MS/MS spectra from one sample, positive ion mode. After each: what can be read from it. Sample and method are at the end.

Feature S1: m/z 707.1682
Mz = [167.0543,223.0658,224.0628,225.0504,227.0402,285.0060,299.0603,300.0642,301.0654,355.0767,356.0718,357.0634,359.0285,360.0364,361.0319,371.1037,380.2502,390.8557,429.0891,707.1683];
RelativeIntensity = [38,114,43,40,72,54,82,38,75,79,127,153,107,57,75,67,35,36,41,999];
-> Reads as siloxane background ion. This scan alone may not settle the call. Confidence 0.93. RT = 578 s

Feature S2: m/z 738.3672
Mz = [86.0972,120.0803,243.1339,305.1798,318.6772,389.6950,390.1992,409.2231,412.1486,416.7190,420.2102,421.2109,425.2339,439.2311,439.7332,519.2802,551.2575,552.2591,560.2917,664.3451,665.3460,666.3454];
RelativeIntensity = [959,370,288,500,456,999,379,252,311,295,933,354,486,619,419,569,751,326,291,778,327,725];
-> No confident match or formula. RT = 223 s

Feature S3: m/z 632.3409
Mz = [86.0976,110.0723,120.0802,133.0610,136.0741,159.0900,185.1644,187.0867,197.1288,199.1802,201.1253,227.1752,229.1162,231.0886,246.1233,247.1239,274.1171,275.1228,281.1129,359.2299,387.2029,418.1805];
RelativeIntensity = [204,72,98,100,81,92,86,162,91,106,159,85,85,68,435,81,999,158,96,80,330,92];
ann = ["","C5H8N3+","C8H10N+","C4H9N2O3+","","","C10H21N2O+","C11H11N2O+","C10H17N2O2+","C11H23N2O+","C12H15N3+•","C12H23N2O2+","","C11H11N4O2+","C13H16N3O2+","","","","C13H17N2O5+","C16H31N4O5+","",""]
-> [M+H]+ of C30H45N7O8; a weak lead is CCC(C)C(NC(=O)C(CC(C)C)NC(=O)C(Cc1c[nH]c2ccccc12)NC(=O)C(N)CO)C(=O)NC(CC(N)=O)C(=O)O or something close to it. Confidence 0.52. RT = 238 s.
Chance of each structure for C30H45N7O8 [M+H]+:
  13% CCC(C)C(NC(=O)C(CC(C)C)NC(=O)C(Cc1c[nH]c2ccccc12)NC(=O)C(N)CO)C(=O)NC(CC(N)=O)C(=O)O
  4% CC(C)CC(NC(=O)C(CC(C)C)NC(=O)C(Cc1c[nH]c2ccccc12)NC(=O)C(N)CO)C(=O)NC(CC(N)=O)C(=O)O (in silico)
  83% other

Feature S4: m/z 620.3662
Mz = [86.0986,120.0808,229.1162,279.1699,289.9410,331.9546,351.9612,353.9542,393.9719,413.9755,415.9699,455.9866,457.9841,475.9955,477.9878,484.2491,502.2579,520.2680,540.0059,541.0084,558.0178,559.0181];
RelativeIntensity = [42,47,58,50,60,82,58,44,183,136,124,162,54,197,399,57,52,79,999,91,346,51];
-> Ion formula C31H50N5O8+; adduct and structure open. This scan alone may not settle the call. Some main peaks are unassigned, so the spectrum may be mixed. RT = 273 s

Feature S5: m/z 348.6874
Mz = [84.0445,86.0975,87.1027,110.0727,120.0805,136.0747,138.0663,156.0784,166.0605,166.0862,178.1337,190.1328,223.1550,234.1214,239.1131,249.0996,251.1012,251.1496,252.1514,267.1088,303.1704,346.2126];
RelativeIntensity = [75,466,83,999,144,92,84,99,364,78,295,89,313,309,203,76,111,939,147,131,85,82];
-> By mass alone: 138.0663 C6H8N3O+, 120.0805 C8H10N+, 84.0445 C4H6NO+. RT = 176 s

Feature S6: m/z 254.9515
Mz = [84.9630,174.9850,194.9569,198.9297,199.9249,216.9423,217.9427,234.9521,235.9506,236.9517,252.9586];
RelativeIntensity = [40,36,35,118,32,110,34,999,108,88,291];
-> Reads as inorganic or metal-containing ion. Confidence 0.80. RT = 142 s

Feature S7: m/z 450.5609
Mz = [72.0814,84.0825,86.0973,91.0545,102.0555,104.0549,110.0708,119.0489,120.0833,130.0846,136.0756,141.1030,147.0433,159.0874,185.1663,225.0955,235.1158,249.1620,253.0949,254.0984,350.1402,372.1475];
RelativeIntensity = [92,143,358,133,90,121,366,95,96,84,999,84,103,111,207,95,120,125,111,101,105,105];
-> By mass alone: 136.0756 C8H10NO+, 110.0708 C5H8N3+, 102.0555 C4H8NO2+, 91.0545 C7H7+. RT = 197 s

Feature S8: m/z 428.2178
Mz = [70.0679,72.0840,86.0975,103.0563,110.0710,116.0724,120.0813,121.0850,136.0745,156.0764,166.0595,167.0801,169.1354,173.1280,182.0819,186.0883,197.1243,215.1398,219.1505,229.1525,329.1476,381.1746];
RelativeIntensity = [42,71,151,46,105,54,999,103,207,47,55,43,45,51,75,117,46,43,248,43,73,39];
ann = ["","","","","C5H8N3+","","C8H10N+","","","C6H10N3O2+","","","","C8H17N2O2+","C9H12NO3+","C7H12N3O3+","","C10H19N2O3+","","","",""]
-> Ion C23H30N3O5+, likely [M+H]+ of C23H29N3O5; structure open. This scan alone may not settle the call. Confidence 0.71. RT = 209 s.
Chance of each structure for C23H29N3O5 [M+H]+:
  15% Phe-Val-Tyr, CC(C)C(NC(=O)C(N)Cc1ccccc1)C(=O)NC(Cc1ccc(O)cc1)C(=O)O
  9% Val-Phe-Tyr, CC(C)C(N)C(=O)NC(Cc1ccccc1)C(=O)NC(Cc1ccc(O)cc1)C(=O)O
  6% Phe-Tyr-Val, CC(C)C(NC(=O)C(Cc1ccc(O)cc1)NC(=O)C(N)Cc1ccccc1)C(=O)O
  5% Tyr-Phe-Val, CC(C)C(NC(=O)C(Cc1ccccc1)NC(=O)C(N)Cc1ccc(O)cc1)C(=O)O
  65% other

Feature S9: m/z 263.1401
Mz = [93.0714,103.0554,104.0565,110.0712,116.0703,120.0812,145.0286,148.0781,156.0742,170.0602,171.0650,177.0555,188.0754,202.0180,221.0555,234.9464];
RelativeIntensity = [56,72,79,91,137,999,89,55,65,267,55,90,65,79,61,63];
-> By mass alone: 120.0812 C8H10N+, 116.0703 C5H10NO2+. RT = 182 s

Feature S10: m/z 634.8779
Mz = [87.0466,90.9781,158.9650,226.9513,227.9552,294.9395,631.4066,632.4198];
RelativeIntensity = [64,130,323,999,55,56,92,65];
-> Reads as inorganic or metal-containing ion. Confidence 0.80. RT = 669 s

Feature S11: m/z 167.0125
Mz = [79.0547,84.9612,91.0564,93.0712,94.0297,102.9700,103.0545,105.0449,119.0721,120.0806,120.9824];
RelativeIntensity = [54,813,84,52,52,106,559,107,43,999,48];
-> Reads as inorganic or metal-containing ion. This scan alone may not settle the call. Confidence 0.72. RT = 65 s

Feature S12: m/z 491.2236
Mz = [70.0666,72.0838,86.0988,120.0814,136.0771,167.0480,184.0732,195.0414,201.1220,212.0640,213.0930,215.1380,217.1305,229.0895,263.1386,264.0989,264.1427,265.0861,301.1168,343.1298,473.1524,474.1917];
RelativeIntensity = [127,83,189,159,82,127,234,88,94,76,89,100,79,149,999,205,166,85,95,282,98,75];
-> By mass alone: 120.0814 C8H10N+. RT = 194 s

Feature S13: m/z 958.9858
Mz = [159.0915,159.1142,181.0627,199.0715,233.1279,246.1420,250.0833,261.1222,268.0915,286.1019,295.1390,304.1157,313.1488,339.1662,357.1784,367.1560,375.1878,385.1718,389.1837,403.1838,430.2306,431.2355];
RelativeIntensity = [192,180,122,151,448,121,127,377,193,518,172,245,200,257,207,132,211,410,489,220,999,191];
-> By mass alone: 159.0915 C10H11N2+. RT = 254 s

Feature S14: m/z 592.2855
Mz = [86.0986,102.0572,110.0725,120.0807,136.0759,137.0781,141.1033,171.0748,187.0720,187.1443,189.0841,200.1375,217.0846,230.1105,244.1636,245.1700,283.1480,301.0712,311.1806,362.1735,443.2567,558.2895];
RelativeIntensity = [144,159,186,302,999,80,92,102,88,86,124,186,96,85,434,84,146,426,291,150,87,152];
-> By mass alone: 136.0759 C8H10NO+, 120.0807 C8H10N+. RT = 204 s

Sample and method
Organism: Mus musculus
Acquired on: maXis
Preparation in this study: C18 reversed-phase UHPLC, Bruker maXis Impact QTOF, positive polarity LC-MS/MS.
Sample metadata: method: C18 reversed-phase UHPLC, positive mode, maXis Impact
Title: SEED - Role of type I and type II natural killer T (NKT) cells in NASH (Non-alcoholic steatohepatitis)
